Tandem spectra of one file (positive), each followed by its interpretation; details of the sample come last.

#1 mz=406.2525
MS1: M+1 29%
92.0099 1
119.0853 2 C9H11+
196.1115 2 C14H14N+
391.2249 1
406.2503 100 C30H32N+ precursor
Interpretation: [M+H]+ of C30H31N; best candidate, uncertain: diAMS, CC(C)(c1ccccc1)c1ccc(Nc2ccc(C(C)(C)c3ccccc3)cc2)cc1. Likely class: Benzene and substituted derivatives. Estimated probability 0.68. tR 30.8 min. Collision energy 30.
Structure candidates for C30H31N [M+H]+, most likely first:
  0.68 diAMS, CC(C)(c1ccccc1)c1ccc(Nc2ccc(C(C)(C)c3ccccc3)cc2)cc1
  0.32 none of these

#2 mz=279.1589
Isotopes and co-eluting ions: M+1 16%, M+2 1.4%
57.0700 5 C4H9+
71.0854 6 C5H11+
149.0227 100 C8H5O3+ loss of C8H18O
167.0331 4 C8H7O4+ loss of C8H16
Interpretation: [M+H]+ of C16H22O4; best candidate, uncertain: MEHP, CCCCC(CC)COC(=O)c1ccccc1C(=O)O. Estimated probability 0.67. tR 30.9 min. Collision energy 30.
Structure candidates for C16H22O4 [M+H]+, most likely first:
  0.67 MEHP, CCCCC(CC)COC(=O)c1ccccc1C(=O)O
  0.04 Octyl hydrogen phthalate, CCCCCCCCOC(=O)c1ccccc1C(=O)O
  0.29 none of these

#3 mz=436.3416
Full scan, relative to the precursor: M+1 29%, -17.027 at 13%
57.0699 11 C4H9+
71.0856 16 C5H11+
92.0063 3
92.0125 3
149.0230 100 C8H5O3+
167.0335 13 C8H7O4+
Interpretation: C26H46NO4+; most likely C26H42O4 as [M+NH4]+. No structure assigned. Likely class: Benzene and substituted derivatives. Estimated probability 0.92. tR 30.9 min. Collision energy 30.
Structure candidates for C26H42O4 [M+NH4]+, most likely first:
  0.11 Dinonyl phthalate, CCCCCCCCCOC(=O)c1ccccc1C(=O)OCCCCCCCCC
  0.05 Octyl decyl phthalate, CCCCCCCCCCOC(=O)c1ccccc1C(=O)OCCCCCCCC
  0.04 1-O-heptyl 2-O-undecyl benzene-1,2-dicarboxylate, CCCCCCCCCCCOC(=O)c1ccccc1C(=O)OCCCCCCC
  0.03 bis(2-ethylheptyl) benzene-1,2-dicarboxylate, CCCCCC(CC)COC(=O)c1ccccc1C(=O)OCC(CC)CCCCC
  0.77 none of these

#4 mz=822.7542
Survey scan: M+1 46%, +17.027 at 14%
69.0696 34 C5H9+
71.0852 34 C5H11+
81.0694 45 C6H9+
83.0849 38 C6H11+
85.1011 50 C6H13+
95.0854 47 C7H11+
97.1011 50 C7H13+
109.1016 41 C8H13+
121.1011 37 C9H13+
182.8000 29
203.0090 34
549.4804 100
551.5001 52 C35H67O4+
Interpretation: Composition C51H100NO6+; not identified further. Likely class: Glycerolipids. Estimated probability 1.00. tR 30.9 min. Collision energy 30.

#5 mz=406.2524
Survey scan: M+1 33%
91.0542 1 C7H7+
92.0091 1
119.0853 2 C9H11+
196.1109 3 C14H14N+
391.2247 1
406.2504 100 C30H32N+ precursor
Interpretation: [M+H]+ of C30H31N; best candidate, uncertain: diAMS, CC(C)(c1ccccc1)c1ccc(Nc2ccc(C(C)(C)c3ccccc3)cc2)cc1. Likely class: Benzene and substituted derivatives. Estimated probability 0.68. tR 30.9 min. Collision energy 30.
Structure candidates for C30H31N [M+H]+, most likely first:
  0.68 diAMS, CC(C)(c1ccccc1)c1ccc(Nc2ccc(C(C)(C)c3ccccc3)cc2)cc1
  0.32 none of these

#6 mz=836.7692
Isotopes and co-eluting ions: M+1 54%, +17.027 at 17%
61.9879 20
68.0683 20
81.0696 47 C6H9+
92.0105 100
95.0854 25 C7H11+
118.9358 22
334.2796 20
442.8117 24
549.4803 33
551.0347 25
563.5086 43
692.7017 24
Interpretation: Ion formula probably C52H102NO6+. tR 30.9 min. Collision energy 30.

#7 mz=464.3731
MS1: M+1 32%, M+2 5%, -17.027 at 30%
57.0700 3
74.0962 100 C4H12N+
149.0229 2
Interpretation: Ion formula probably C28H50NO4+. Estimated probability 0.78. tR 31.0 min. Collision energy 30.

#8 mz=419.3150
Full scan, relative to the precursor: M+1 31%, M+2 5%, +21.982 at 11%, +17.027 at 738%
57.0700 37 C4H9+
64.9411 6
71.0855 93 C5H11+
85.1009 54 C6H13+
92.0088 10
149.0232 100 C8H5O3+
160.8141 8
225.7992 7
255.7570 8
Interpretation: C26H43O4+; most likely C26H42O4 as [M+H]+. No structure assigned. Likely class: Benzene and substituted derivatives. Estimated probability 0.97. tR 31.0 min. Collision energy 30.
Structure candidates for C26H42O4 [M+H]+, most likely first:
  0.30 Diisononyl phthalate, CC(C)CCCCCCOC(=O)c1ccccc1C(=O)OCCCCCCC(C)C
  0.05 Bis(3,5,5-trimethylhexyl) phthalate, CC(CCOC(=O)c1ccccc1C(=O)OCCC(C)CC(C)(C)C)CC(C)(C)C
  0.03 bis(2,4-dimethylheptyl) benzene-1,2-dicarboxylate, CCCC(C)CC(C)COC(=O)c1ccccc1C(=O)OCC(C)CC(C)CCC
  0.62 none of these

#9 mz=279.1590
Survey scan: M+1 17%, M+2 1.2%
57.0700 5 C4H9+
71.0854 6 C5H11+
149.0232 100 C8H5O3+ loss of C8H18O
167.0332 4 C8H7O4+ loss of C8H16
Interpretation: [M+H]+ of C16H22O4; best candidate, uncertain: MEHP, CCCCC(CC)COC(=O)c1ccccc1C(=O)O. Likely class: Benzene and substituted derivatives. Estimated probability 0.67. tR 31.0 min. Collision energy 30.
Structure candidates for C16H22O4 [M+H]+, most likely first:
  0.67 MEHP, CCCCC(CC)COC(=O)c1ccccc1C(=O)O
  0.04 Octyl hydrogen phthalate, CCCCCCCCOC(=O)c1ccccc1C(=O)O
  0.29 none of these

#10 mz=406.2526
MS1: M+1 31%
91.0535 1 C7H7+
92.0076 1
92.0125 1
119.0854 2 C9H11+
196.1119 3 C14H14N+
391.2251 1
406.2504 100 C30H32N+ precursor
Interpretation: [M+H]+ of C30H31N; best candidate, uncertain: diAMS, CC(C)(c1ccccc1)c1ccc(Nc2ccc(C(C)(C)c3ccccc3)cc2)cc1. Estimated probability 0.68. tR 31.0 min. Collision energy 30.
Structure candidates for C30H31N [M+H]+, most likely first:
  0.68 diAMS, CC(C)(c1ccccc1)c1ccc(Nc2ccc(C(C)(C)c3ccccc3)cc2)cc1
  0.32 none of these

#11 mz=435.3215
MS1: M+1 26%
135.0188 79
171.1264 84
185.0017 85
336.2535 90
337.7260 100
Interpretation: Ion formula probably C25H43N2O4+. tR 31.0 min. Collision energy 30.

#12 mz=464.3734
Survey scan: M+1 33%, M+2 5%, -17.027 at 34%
57.0700 3
74.0962 100 C4H12N+
149.0229 3
Interpretation: Ion formula probably C28H50NO4+. Estimated probability 0.78. tR 31.1 min. Collision energy 30.

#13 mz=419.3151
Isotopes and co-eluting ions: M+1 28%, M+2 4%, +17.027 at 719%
57.0700 39 C4H9+
71.0855 77 C5H11+
85.1009 48 C6H13+
92.0087 6
149.0232 100 C8H5O3+
234.8973 7
259.2276 7
Interpretation: C26H43O4+; most likely C26H42O4 as [M+H]+. No structure assigned. Likely class: Benzene and substituted derivatives. Estimated probability 0.98. tR 31.1 min. Collision energy 30.
Structure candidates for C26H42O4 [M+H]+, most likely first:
  0.30 Diisononyl phthalate, CC(C)CCCCCCOC(=O)c1ccccc1C(=O)OCCCCCCC(C)C
  0.05 Bis(3,5,5-trimethylhexyl) phthalate, CC(CCOC(=O)c1ccccc1C(=O)OCCC(C)CC(C)(C)C)CC(C)(C)C
  0.03 bis(2,4-dimethylheptyl) benzene-1,2-dicarboxylate, CCCC(C)CC(C)COC(=O)c1ccccc1C(=O)OCC(C)CC(C)CCC
  0.62 none of these

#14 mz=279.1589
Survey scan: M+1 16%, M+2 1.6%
57.0700 4 C4H9+
71.0854 6 C5H11+
149.0231 100 C8H5O3+ loss of C8H18O
167.0331 4
Interpretation: [M+H]+ of C16H22O4; best candidate, uncertain: MEHP, CCCCC(CC)COC(=O)c1ccccc1C(=O)O. Likely class: Benzene and substituted derivatives. Estimated probability 0.67. tR 31.1 min. Collision energy 30.
Structure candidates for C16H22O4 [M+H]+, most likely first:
  0.67 MEHP, CCCCC(CC)COC(=O)c1ccccc1C(=O)O
  0.04 Octyl hydrogen phthalate, CCCCCCCCOC(=O)c1ccccc1C(=O)O
  0.29 none of these

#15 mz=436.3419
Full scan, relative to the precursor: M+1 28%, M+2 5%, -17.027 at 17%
57.0700 11 C4H9+
71.0856 16 C5H11+
92.0113 4
149.0231 100 C8H5O3+
167.0335 15 C8H7O4+
Interpretation: C26H46NO4+; most likely C26H42O4 as [M+NH4]+. No structure assigned. Likely class: Benzene and substituted derivatives. Estimated probability 0.93. tR 31.1 min. Collision energy 30.
Structure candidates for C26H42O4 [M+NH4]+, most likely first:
  0.11 Dinonyl phthalate, CCCCCCCCCOC(=O)c1ccccc1C(=O)OCCCCCCCCC
  0.05 Octyl decyl phthalate, CCCCCCCCCCOC(=O)c1ccccc1C(=O)OCCCCCCCC
  0.04 1-O-heptyl 2-O-undecyl benzene-1,2-dicarboxylate, CCCCCCCCCCCOC(=O)c1ccccc1C(=O)OCCCCCCC
  0.03 bis(2-ethylheptyl) benzene-1,2-dicarboxylate, CCCCCC(CC)COC(=O)c1ccccc1C(=O)OCC(CC)CCCCC
  0.77 none of these

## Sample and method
Source: Mus musculus
Acquired on: Thermo Q Exactive Orbitrap
Preparation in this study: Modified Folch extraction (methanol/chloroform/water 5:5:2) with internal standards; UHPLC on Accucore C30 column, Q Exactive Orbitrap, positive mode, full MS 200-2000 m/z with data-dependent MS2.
Sample: material: differentiated adipocytes (cultured cells); time: 96 h; treatment: branched-chain fatty acid mix (iso-FA 16:0, iso-FA 17:0, anteiso-FA 17:0); dose: 100 uM; strain: 3T3-L1; genotype: wild type
Data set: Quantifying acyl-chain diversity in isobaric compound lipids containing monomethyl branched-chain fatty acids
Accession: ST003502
